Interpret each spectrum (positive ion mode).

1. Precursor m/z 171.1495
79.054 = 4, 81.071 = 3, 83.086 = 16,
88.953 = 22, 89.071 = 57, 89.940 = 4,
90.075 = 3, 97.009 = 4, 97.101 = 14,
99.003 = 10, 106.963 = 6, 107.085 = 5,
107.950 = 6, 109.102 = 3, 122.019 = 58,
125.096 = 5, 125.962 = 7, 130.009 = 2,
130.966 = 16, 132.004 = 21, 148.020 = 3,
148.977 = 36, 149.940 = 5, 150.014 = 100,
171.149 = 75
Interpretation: Tentative composition C9H19N2O+. The call may need more than this one scan. Much of the strong signal is not assigned to this ion. RT 2.8 min.

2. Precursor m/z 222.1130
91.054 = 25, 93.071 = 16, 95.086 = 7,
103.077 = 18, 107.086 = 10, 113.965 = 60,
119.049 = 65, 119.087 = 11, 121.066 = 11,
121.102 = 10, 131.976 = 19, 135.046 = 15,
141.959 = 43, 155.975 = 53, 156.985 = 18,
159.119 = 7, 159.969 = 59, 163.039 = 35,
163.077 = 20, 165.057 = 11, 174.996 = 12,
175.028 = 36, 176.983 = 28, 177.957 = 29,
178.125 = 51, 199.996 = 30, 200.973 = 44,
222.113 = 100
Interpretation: The ion is C12H16NO3+. A better scan would help confirm this. Much of the strong signal is not assigned to this ion. RT 2.8 min.

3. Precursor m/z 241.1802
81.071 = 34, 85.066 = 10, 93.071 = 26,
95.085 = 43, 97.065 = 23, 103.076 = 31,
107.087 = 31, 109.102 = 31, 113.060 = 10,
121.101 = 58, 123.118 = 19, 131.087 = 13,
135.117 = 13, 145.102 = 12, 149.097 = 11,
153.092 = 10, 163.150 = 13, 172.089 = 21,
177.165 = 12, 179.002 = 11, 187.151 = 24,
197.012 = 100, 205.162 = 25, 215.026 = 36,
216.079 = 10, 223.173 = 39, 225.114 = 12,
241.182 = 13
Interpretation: C14H25O3+; most likely C14H24O3 as [M+H]+. No structure assigned. RT 2.8 min.

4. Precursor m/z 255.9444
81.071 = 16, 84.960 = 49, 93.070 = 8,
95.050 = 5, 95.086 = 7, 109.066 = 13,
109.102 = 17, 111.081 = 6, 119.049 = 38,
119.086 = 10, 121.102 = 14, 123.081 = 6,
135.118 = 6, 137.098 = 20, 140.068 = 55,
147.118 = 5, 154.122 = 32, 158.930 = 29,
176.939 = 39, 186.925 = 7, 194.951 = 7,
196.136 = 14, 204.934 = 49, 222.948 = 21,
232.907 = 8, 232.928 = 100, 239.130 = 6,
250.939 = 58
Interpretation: Likely inorganic or metal-containing ion. RT 2.7 min.

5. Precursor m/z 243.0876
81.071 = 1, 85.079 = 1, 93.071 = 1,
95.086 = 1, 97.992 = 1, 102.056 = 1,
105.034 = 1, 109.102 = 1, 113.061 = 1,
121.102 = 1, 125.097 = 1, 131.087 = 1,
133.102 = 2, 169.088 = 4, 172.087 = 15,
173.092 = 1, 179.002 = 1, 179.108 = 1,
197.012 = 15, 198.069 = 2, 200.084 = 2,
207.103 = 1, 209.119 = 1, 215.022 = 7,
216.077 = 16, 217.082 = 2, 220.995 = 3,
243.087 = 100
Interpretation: Tentative composition C12H11N4O2+. A better scan would help confirm this. RT 2.7 min.

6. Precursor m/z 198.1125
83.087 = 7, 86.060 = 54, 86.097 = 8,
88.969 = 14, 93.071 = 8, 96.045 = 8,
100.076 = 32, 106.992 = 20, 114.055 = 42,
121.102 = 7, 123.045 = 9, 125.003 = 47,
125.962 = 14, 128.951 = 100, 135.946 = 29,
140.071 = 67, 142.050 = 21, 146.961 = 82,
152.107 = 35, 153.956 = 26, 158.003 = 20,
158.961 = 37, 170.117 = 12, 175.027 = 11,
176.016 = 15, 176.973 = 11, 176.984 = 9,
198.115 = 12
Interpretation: Tentative composition C10H16NO3+. The call may need more than this one scan. Much of the strong signal is not assigned to this ion. RT 2.8 min.

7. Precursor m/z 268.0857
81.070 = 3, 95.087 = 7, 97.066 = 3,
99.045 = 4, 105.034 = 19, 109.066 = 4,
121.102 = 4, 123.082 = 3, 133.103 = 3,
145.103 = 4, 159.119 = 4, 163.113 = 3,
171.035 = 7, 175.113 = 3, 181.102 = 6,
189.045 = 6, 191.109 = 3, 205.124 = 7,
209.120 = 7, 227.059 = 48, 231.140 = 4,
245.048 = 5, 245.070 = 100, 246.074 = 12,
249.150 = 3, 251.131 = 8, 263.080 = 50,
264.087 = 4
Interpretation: Likely metal adduct ion. RT 2.8 min.

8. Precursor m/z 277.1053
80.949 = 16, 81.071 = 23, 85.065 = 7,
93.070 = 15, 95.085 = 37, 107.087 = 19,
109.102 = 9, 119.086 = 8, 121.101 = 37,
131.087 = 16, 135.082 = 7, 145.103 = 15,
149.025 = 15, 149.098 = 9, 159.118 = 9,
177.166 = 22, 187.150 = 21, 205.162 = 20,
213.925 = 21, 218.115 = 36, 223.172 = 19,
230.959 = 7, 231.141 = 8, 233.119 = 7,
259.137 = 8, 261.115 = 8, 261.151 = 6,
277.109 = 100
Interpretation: By mass alone: 121.101 C9H13+, 95.085 C7H11+, 93.070 C7H9+, 85.065 C5H9O+. Formula: undetermined. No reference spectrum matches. RT 2.8 min.

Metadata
Organism or sample type: Zea mays with Bacillus subtilis
Instrument: Q-Exactive
Preparation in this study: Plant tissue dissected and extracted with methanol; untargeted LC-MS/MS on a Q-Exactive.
Treatment: Bacillus subtilis inoculation
Material: corn plant tissue
Extract: methanol
Title: Corn-Bacillus Interaction V
Accession: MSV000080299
